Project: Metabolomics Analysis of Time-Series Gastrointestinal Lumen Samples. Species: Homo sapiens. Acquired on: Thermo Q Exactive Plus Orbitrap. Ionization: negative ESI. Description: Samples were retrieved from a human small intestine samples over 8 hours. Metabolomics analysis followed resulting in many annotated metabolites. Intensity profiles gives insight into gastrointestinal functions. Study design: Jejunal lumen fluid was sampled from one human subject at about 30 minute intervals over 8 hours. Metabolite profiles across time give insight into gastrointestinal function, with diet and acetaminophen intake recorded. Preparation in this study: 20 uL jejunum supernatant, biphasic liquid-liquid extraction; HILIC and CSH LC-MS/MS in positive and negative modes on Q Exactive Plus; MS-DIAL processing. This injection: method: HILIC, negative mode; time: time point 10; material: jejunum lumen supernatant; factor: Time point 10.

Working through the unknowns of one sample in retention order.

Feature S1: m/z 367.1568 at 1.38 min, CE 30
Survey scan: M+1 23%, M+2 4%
[96.958,56%] <HO4S->
[245.044,2%]
[287.055,11%]
[367.157,100%] <precursor>
ID: [M-H]- of C19H28O5S; best candidate, uncertain: dehydroepiandrosterone sulfate, CC12CCC3C(CC=C4CC(OS(=O)(=O)O)CCC43C)C1CCC2=O. Likely class: Steroids and steroid derivatives.
Chance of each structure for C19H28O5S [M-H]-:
- dehydroepiandrosterone sulfate, CC12CCC3C(CC=C4CC(OS(=O)(=O)O)CCC43C)C1CCC2=O 0.58
- CC1CC2C(CC=C3CC(OS(=O)(=O)O)CCC32C)C2CCC(=O)C12 0.07
- CC12CCCCC1=CCC1C2CCC2(COS(=O)(=O)O)C(=O)CCC12 0.04
- none of these 0.31

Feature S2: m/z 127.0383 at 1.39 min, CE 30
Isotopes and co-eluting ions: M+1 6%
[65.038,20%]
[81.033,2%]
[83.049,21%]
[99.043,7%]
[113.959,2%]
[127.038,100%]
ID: Mass differences fit CO to 99.043, CO2 to 83.049, CH2O2 to 81.033.

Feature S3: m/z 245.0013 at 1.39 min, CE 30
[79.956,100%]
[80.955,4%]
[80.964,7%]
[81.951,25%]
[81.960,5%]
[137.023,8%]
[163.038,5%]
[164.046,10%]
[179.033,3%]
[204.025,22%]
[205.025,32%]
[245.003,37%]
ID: Likely multiply charged ion. This ion alone may not settle the call. The spectrum may be mixed.

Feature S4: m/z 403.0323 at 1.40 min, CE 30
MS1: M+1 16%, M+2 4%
[135.044,23%] <C8H7O2->
[161.023,32%] <C9H5O3->
[161.044,5%] <C6H9O5->
[179.033,18%] <C9H7O4->
[323.076,100%] <C15H15O8->
[403.032,24%] <precursor>
ID: Tentative composition C15H15O11S-.
Chance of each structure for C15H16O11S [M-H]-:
- O=C(C=Cc1ccc(O)c(O)c1)OCC(O)C1CC(OS(=O)(=O)O)C(=O)O1 (in silico) 0.07
- O=C(C=Cc1ccc(O)c(O)c1)OCC(OS(=O)(=O)O)C1CC(O)C(=O)O1 (in silico) 0.03
- none of these 0.90

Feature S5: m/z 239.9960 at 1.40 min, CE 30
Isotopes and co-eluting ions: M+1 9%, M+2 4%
[160.039,100%] <C9H6NO2->
[239.996,22%] <precursor>
ID: Likely formula C9H7NO5S ([M-H]-, ion C9H6NO5S-).

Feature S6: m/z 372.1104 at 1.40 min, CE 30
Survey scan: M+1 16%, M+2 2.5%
[79.956,13%]
[80.963,2%]
[191.070,4%] <C11H11O3->
[292.117,2%]
[292.154,64%] <C16H22NO4->
[372.111,100%] <precursor>
ID: Likely formula C16H23NO7S ([M-H]-, ion C16H22NO7S-).

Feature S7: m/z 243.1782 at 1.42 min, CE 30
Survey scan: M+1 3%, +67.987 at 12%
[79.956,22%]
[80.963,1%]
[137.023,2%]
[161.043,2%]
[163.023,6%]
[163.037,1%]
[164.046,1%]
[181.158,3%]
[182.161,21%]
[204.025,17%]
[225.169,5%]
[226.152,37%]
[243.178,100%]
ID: Tentative composition C13H24NO3-. What was isolated is the M+1 isotope of that ion.

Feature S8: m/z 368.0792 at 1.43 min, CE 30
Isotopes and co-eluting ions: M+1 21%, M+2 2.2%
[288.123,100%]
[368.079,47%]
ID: Probably not a sample metabolite as such: copper adduct ion, CuC16H21N2O4-.

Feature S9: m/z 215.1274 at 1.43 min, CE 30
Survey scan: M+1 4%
[153.127,31%] <C10H17O->
[197.117,35%] <C11H17O3->
[215.127,100%] <precursor>
ID: [M-H]- of C11H20O4; best candidate, uncertain: Undecanedioic acid, O=C(O)CCCCCCCCCC(=O)O. Likely class: Fatty Acyls.
Chance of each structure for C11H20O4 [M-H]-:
- Undecanedioic acid, O=C(O)CCCCCCCCCC(=O)O 0.60
- none of these 0.40

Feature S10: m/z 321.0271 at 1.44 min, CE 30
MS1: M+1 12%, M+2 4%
[125.023,23%] <C6H5O3->
[241.070,100%] <C11H13O6->
[321.027,17%] <precursor>
ID: Tentative composition C11H13O9S-.

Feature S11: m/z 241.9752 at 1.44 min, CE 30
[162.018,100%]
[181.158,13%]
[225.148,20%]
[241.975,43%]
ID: Tentative composition C8H4NO6S-. The spectrum may be mixed.
Chance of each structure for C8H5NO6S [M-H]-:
- (2,3-dioxo-1H-indol-5-yl) hydrogen sulfate, O=C1Nc2ccc(OS(=O)(=O)O)cc2C1=O 0.16
- (1,3-dioxoisoindol-2-yl) hydrogen sulfate, O=C1c2ccccc2C(=O)N1OS(=O)(=O)O 0.06
- O=C1NC(=O)c2cc(OS(=O)(=O)O)ccc21 (in silico) 0.03
- none of these 0.75

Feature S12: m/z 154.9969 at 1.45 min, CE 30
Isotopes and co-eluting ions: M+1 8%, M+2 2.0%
[67.017,95%] <C4H3O->
[108.068,5%]
[111.007,100%] <C5H3O3->
ID: Tentative composition C6H3O5-. This ion alone may not settle the call.

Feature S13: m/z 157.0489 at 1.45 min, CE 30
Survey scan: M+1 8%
[113.059,100%] <C6H9O2->
[157.049,11%] <precursor>
ID: Likely formula C7H10O4 ([M-H]-, ion C7H9O4-). A better scan would help confirm this.

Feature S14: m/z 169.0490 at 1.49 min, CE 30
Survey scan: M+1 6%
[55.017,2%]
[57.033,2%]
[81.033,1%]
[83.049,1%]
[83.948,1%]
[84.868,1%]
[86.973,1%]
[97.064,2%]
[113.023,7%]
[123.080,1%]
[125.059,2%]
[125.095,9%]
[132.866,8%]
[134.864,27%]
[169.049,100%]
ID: Likely formula C8H10O4 ([M-H]-, ion C8H9O4-).

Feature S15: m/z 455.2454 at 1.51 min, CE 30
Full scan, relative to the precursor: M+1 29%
[96.958,24%] <HO4S->
[165.097,1%]
[165.140,1%]
[193.005,1%]
[246.301,1%]
[455.246,100%] <precursor>
ID: [M-H]- of C24H40O6S; a weak lead is SLCA - Sulfolithocholic acid, CC(CCC(=O)O)C1CCC2C3CCC4CC(OS(=O)(=O)O)CCC4(C)C3CCC12C or something close to it.
Chance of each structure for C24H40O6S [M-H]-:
- SLCA - Sulfolithocholic acid, CC(CCC(=O)O)C1CCC2C3CCC4CC(OS(=O)(=O)O)CCC4(C)C3CCC12C 0.49
- none of these 0.51

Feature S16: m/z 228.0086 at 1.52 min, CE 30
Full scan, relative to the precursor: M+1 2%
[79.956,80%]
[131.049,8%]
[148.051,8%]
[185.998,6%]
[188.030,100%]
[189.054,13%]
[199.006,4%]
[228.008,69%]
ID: Likely multiply charged ion. This ion alone may not settle the call.

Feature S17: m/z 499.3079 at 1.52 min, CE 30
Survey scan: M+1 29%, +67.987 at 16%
[55.478,3%]
[55.481,1%]
[96.959,7%] <HO4S->
[124.833,1%]
[499.308,100%] <precursor>
ID: Likely formula C27H48O6S ([M-H]-, ion C27H47O6S-). Likely class: Steroids and steroid derivatives.
Chance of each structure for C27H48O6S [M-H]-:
- CC(C)CCCC(C)C1CCC2C3CC(O)C4(O)CC(OS(=O)(=O)O)CCC4(C)C3CCC12C 0.18
- CC(C)C(CCC(C)C1CCC2C3C(O)CC4CC(O)CCC4(C)C3CCC12C)OS(=O)(=O)O 0.11
- CC(CCC(O)(OS(=O)(=O)O)C(C)C)C1CCC2C3C(O)CC4CCCCC4(C)C3CCC12C 0.06
- none of these 0.65

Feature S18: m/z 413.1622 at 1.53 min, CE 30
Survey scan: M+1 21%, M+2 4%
[96.958,6%] <HO4S->
[201.134,1%]
[413.160,100%] <precursor>
ID: [M+HCOO]- of C19H28O5S; best candidate, uncertain: dehydroepiandrosterone sulfate, CC12CCC3C(CC=C4CC(OS(=O)(=O)O)CCC43C)C1CCC2=O. Likely class: Steroids and steroid derivatives. This ion alone may not settle the call.

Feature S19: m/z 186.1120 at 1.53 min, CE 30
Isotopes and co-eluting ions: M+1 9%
[97.064,4%] <C6H9O->
[125.095,81%] <C8H13O->
[142.122,5%] <C8H16NO->
[168.102,3%] <C9H14NO2->
[186.112,100%] <precursor>
ID: [M-H]- of C9H17NO3; best candidate, uncertain: 9-amino-9-oxononanoic acid, NC(=O)CCCCCCCC(=O)O. Likely class: Fatty Acyls.
Chance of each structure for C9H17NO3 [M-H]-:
- 9-amino-9-oxononanoic acid, NC(=O)CCCCCCCC(=O)O 0.62
- 8-amino-2-methyl-8-oxooctanoic acid, CC(CCCCCC(N)=O)C(=O)O 0.04
- none of these 0.34

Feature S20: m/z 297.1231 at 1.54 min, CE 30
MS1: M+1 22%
[217.049,8%]
[253.133,100%] <C16H17N2O->
ID: Likely formula C17H18N2O3 ([M-H]-, ion C17H17N2O3-). A better scan would help confirm this.
Chance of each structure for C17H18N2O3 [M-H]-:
- 2-[(3-tert-butyl-4-hydroxyphenyl)diazenyl]benzoic acid, CC(C)(C)c1cc(N=Nc2ccccc2C(=O)O)ccc1O 0.10
- none of these 0.90

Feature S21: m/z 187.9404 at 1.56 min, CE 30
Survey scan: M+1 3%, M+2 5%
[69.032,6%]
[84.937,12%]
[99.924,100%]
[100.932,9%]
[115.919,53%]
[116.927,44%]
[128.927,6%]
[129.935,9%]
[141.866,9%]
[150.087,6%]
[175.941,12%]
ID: Likely inorganic or metal-containing ion.

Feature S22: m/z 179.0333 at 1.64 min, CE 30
[135.043,100%] <C8H7O2->
[164.032,5%]
[179.033,32%] <precursor>
ID: Likely formula C9H8O4 ([M-H]-, ion C9H7O4-). A better scan would help confirm this. The spectrum may be mixed.

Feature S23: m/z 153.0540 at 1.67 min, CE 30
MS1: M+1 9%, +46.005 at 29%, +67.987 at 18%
[81.114,4%]
[111.043,58%] <C6H7O2->
[123.043,66%] <C7H7O2->
[125.059,17%] <C7H9O2->
[135.042,5%]
[153.054,100%] <precursor>
ID: Likely formula C8H10O3 ([M-H]-, ion C8H9O3-).

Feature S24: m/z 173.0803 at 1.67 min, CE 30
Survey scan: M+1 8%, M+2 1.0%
[83.049,5%] <C5H7O->
[93.033,18%] <C6H5O->
[111.080,100%] <C7H11O->
[129.090,7%] <C7H13O2->
[173.080,60%] <precursor>
ID: [M-H]- of C8H14O4, probably Suberic acid, O=C(O)CCCCCCC(=O)O. Likely class: Fatty Acyls.
Chance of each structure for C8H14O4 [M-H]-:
- Suberic acid, O=C(O)CCCCCCC(=O)O 0.81
- none of these 0.19

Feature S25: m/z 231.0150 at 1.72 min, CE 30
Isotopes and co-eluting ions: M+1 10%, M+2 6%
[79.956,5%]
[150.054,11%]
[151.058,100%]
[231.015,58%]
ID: Composition C8H8NO5S-; not identified further. What was isolated is the M+1 isotope of that ion.
